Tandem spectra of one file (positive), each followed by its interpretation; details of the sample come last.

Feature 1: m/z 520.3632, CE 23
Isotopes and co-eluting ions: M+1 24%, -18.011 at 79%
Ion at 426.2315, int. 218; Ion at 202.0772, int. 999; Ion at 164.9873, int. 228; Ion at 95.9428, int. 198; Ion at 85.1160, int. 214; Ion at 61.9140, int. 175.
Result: Tentative formulas, best first: C30H50NO6+ 0.09. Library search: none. Elutes at 13.9 min.

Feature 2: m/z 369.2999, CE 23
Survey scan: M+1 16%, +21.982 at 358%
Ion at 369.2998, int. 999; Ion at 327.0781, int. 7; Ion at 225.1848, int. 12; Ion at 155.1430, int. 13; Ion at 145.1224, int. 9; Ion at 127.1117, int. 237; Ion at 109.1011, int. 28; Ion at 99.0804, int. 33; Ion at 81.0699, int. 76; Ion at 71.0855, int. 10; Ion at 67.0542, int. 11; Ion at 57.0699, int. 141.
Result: Fragment formulas: 155.1430 C10H19O+, 127.1117 C8H15O+, 109.1011 C8H13+, 99.0804 C6H11O+, 81.0699 C6H9+, 57.0699 C4H9+. Ion formula probably C22H41O4+. Elutes at 16.3 min.

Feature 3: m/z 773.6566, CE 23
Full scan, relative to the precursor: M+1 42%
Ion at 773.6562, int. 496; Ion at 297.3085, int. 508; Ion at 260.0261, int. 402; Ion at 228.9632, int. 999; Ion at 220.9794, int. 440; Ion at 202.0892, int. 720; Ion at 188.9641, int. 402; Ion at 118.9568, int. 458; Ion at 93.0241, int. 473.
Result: Ion formula probably C51H90KO2+. This ion alone may not settle the call. Elutes at 13.7 min.

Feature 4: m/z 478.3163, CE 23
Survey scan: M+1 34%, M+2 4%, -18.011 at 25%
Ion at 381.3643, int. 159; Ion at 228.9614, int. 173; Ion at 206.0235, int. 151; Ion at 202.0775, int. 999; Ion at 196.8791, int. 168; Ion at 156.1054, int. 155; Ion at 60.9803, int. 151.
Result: Tentative formulas, best first: C27H44NO6+ 0.13. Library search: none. Elutes at 13.9 min.

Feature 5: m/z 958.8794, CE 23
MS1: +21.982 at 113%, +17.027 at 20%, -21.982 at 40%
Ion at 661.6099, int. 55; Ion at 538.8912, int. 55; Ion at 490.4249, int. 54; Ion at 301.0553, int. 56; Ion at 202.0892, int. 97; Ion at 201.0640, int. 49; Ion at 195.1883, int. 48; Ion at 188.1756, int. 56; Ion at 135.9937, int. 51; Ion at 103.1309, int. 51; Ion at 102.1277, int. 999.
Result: Ion formula probably C61H116NO6+. A better scan would help confirm this. Estimated probability 0.90. Elutes at 13.5 min.

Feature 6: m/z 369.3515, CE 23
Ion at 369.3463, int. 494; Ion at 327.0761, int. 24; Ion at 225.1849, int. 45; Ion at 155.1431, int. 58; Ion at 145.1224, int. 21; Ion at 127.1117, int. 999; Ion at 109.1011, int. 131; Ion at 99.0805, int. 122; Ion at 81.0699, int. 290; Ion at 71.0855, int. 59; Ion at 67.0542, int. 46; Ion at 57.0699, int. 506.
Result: Ion formula C27H45+; adduct and structure open. A better scan would help confirm this. The spectrum may be mixed. Elutes at 14.5 min.

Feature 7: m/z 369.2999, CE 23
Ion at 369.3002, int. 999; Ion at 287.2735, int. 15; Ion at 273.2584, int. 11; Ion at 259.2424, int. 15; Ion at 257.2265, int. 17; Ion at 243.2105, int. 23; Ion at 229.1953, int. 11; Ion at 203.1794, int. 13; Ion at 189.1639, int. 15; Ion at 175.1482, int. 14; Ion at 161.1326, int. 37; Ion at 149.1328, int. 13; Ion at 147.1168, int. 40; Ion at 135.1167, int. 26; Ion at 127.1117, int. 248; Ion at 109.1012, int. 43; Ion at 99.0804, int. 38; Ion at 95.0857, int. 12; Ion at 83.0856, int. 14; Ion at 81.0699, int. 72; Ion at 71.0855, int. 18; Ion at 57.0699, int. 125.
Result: Ion formula probably C22H41O4+. The spectrum may be mixed. Elutes at 14.1 min.

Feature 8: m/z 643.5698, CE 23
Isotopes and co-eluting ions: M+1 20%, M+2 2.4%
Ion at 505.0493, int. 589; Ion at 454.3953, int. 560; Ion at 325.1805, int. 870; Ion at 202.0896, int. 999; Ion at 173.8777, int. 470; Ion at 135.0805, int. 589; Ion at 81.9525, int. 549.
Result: Ion formula C38H76NO6+; adduct and structure open. The selected precursor is its M+1 isotope peak. Elutes at 14.5 min.

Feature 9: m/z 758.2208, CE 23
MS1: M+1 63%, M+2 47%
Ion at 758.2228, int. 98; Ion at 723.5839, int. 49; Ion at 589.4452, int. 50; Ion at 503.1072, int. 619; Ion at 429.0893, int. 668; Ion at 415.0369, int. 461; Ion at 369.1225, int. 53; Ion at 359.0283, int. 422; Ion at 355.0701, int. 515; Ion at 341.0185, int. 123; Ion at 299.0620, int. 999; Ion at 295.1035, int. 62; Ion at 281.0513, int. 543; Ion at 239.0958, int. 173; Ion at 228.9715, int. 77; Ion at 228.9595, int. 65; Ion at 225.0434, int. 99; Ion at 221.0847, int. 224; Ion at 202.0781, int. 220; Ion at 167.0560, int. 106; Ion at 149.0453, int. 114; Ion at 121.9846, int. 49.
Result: Formula: undetermined. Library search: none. Elutes at 16.7 min.

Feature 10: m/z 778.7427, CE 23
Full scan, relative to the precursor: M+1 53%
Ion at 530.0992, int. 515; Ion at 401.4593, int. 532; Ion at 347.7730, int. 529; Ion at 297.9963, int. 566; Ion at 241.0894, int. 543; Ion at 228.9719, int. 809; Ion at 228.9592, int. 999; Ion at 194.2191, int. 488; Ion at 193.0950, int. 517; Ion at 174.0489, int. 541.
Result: Ion formula probably C53H96NO2+. A better scan would help confirm this. Some main peaks are unassigned, so the spectrum may be mixed. Elutes at 13.8 min.

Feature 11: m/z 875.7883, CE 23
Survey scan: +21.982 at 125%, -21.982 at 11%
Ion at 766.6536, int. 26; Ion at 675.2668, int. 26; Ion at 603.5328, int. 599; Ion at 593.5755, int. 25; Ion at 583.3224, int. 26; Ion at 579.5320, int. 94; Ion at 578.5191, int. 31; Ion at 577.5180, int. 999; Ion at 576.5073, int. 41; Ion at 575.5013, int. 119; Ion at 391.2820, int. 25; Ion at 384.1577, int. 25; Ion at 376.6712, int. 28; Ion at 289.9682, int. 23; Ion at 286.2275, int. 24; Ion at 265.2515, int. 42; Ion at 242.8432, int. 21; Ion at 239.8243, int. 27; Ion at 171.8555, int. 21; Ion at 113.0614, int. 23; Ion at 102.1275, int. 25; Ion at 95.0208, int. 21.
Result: Ion formula probably C55H104NO6+. Elutes at 16.8 min.

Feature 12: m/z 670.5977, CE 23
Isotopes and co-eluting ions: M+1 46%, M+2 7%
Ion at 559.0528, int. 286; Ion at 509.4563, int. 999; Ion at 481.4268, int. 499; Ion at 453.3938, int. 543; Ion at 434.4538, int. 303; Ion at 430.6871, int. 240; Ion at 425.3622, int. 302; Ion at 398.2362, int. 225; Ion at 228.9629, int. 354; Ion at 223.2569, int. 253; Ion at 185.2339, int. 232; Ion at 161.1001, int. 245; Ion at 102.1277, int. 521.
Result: Ion formula C40H80NO6+; adduct and structure open. A better scan would help confirm this. Elutes at 16.5 min.

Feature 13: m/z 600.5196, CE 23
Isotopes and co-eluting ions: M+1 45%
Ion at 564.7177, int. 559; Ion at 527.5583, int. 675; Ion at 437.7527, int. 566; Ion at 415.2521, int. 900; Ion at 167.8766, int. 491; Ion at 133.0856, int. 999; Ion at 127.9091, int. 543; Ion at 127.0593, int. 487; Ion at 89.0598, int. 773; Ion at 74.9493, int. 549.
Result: Ion formula probably C35H70NO6+. This spectrum alone may not be enough to confirm it. Some main peaks are unassigned, so the spectrum may be mixed. Elutes at 15.2 min.

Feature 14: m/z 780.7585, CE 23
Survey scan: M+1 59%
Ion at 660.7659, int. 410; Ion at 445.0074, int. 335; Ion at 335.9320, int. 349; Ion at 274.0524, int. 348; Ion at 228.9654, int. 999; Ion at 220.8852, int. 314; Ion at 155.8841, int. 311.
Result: Ion formula probably C53H98NO2+. A better scan would help confirm this. Some main peaks are unassigned, so the spectrum may be mixed. Elutes at 14.1 min.

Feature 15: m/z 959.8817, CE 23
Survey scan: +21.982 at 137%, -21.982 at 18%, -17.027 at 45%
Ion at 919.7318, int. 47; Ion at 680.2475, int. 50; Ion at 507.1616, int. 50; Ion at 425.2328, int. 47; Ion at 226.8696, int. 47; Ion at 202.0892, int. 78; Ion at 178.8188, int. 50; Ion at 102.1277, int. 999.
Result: Ion formula probably C61H116NO6+. The selected precursor is its M+1 isotope peak. Estimated probability 0.72. Elutes at 14.3 min.

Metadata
Species: Homo sapiens
MS platform: Thermo Orbitrap Exploris 240
Study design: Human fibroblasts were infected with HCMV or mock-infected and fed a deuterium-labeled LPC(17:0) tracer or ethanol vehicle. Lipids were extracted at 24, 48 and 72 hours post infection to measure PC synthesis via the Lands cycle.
Material: cultured fibroblast cells
Time: 72 hours post infection
Strain: HFF-hTERT fibroblasts
Treatment: mock infection
Run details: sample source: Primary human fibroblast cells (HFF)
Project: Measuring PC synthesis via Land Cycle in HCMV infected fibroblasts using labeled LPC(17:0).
